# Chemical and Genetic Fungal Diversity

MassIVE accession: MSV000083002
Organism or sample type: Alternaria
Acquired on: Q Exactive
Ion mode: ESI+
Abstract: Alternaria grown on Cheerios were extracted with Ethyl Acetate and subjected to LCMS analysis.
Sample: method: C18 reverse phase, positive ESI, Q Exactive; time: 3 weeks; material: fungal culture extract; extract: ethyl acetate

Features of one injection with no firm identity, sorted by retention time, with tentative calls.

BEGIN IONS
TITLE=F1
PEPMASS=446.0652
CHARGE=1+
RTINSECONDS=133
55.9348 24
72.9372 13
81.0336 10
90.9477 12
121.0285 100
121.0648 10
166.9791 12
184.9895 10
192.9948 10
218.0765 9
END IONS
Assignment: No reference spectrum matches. Candidate ion formulas, none certain: C19H16N3O8S+ 0.70. If right, neutral C19H15N3O8S, [M+H]+. Under C19H16N3O8S+: fragment formulas: 192.9948 C9H5O3S+, 184.9895 C7H5O4S+, 121.0648 C8H9O+, 121.0285 C7H5O2+, 81.0336 C5H5O+.

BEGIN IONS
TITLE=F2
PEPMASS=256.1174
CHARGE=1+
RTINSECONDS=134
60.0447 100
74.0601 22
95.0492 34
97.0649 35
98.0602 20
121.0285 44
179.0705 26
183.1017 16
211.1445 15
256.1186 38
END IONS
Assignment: Ion formula probably C12H18NO5+. Estimated probability 0.81.
Peaks: 256.1186 C12H18NO5+ precursor | 183.1017 C10H15O3+ (loss of C2H3NO2) | 179.0705 C10H11O3+ (loss of C2H7NO2) | 121.0285 C7H5O2+ | 98.0602 C5H8NO+ | 97.0649 C6H9O+ | 95.0492 C6H7O+ | 74.0601 C3H8NO+ | 60.0447 C2H6NO+

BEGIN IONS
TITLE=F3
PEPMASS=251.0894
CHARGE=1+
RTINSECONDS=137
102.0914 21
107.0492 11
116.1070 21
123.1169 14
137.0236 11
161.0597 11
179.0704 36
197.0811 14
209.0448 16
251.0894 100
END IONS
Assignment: Ion C11H16NaO5+, likely [M+Na]+ of C11H16O5; structure open. A better scan would help confirm this. Estimated probability 0.84.
Peaks: 251.0894 C11H16NaO5+ precursor | 197.0811 C10H13O4+ (loss of CH3NaO) | 179.0704 C10H11O3+ (loss of CH5NaO2) | 161.0597 C10H9O2+ (loss of CH7NaO3) | 137.0236 C7H5O3+ | 123.1169 C9H15+ | 107.0492 C7H7O+

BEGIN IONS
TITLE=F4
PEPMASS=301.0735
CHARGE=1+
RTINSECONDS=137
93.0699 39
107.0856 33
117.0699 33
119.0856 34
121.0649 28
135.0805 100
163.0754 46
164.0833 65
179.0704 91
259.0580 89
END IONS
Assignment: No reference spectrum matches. No confident formula. Low-mass fragments fit 135.0805 C9H11O+, 121.0649 C8H9O+, 119.0856 C9H11+, 117.0699 C9H9+, 107.0856 C8H11+, 93.0699 C7H9+.

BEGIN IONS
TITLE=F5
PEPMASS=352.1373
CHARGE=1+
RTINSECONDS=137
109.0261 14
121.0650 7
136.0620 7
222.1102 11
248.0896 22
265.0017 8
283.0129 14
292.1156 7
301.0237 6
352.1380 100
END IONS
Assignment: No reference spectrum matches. No confident formula. Mass differences fit C2H4O2 to 292.1156. Low-mass fragments fit 136.0620 C5H6N5+, 121.0650 C8H9O+. Often a marker: 136.0620 (protonated adenine); isomers are possible.

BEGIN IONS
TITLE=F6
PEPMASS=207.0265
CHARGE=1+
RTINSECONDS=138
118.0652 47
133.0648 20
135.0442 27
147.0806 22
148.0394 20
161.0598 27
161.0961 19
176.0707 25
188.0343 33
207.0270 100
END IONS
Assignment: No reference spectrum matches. No confident formula.

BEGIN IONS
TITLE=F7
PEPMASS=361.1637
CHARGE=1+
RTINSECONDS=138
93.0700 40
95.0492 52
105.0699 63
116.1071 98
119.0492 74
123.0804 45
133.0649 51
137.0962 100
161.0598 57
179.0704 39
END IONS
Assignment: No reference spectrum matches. Candidate ion formulas, none certain: C12H29N2O8S+ 0.53. Under C12H29N2O8S+: fragments: 179.0704 C10H11O3+, 161.0598 C10H9O2+, 137.0962 C9H13O+, 133.0649 C9H9O+, 123.0804 C8H11O+, 119.0492 C8H7O+, 116.1071 C6H14NO+, 105.0699 C8H9+, 95.0492 C6H7O+, 93.0700 C7H9+.

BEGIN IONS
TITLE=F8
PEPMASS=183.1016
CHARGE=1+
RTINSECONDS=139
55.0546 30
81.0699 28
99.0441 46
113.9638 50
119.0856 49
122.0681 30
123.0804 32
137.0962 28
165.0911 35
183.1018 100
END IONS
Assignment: The ion is C10H15O3+. Estimated probability 1.00.
Peaks: 183.1018 C10H15O3+ precursor | 165.0911 C10H13O2+ (loss of H2O) | 137.0962 C9H13O+ (loss of CH2O2) | 123.0804 C8H11O+ (loss of C2H4O2) | 119.0856 C9H11+ (loss of CH2O2 + H2O) | 99.0441 C5H7O2+ (loss of C5H8O) | 81.0699 C6H9+ | 55.0546 C4H7+
